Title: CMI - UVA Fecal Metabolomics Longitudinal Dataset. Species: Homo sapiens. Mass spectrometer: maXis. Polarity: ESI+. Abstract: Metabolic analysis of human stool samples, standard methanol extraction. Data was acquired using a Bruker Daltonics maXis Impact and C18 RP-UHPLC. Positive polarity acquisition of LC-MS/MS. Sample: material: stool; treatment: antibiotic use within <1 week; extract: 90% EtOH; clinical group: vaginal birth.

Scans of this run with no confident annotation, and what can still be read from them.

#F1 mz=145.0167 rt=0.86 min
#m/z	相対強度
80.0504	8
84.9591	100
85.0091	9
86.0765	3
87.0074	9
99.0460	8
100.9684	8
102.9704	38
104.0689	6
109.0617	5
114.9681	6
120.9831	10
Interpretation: Likely inorganic or metal-containing ion.

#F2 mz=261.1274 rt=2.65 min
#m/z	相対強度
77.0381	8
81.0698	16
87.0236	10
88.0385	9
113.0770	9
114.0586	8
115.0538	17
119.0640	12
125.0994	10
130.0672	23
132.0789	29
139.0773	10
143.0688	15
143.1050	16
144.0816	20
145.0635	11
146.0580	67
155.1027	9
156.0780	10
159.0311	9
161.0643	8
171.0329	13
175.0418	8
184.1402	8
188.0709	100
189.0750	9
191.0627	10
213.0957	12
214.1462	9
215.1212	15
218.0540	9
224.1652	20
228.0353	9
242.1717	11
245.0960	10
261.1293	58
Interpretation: Losses from the precursor: CH2O2 to 215.1212. Small ions: 115.0538 C9H7+, 88.0385 C3H6NO2+, 81.0698 C6H9+, 77.0381 C6H5+. No formula scored well. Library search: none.

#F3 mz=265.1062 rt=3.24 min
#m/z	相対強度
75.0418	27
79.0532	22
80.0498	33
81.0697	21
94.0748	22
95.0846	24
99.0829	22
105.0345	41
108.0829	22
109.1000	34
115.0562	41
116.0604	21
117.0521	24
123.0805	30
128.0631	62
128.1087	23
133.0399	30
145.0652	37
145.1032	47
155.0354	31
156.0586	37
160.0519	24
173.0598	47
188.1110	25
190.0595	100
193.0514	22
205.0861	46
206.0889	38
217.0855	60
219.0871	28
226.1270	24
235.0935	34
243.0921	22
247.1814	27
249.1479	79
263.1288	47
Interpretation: Best ion formula, uncertain: C14H17O5+. This scan alone may not settle the call. Much of the strong signal is not assigned to this ion.
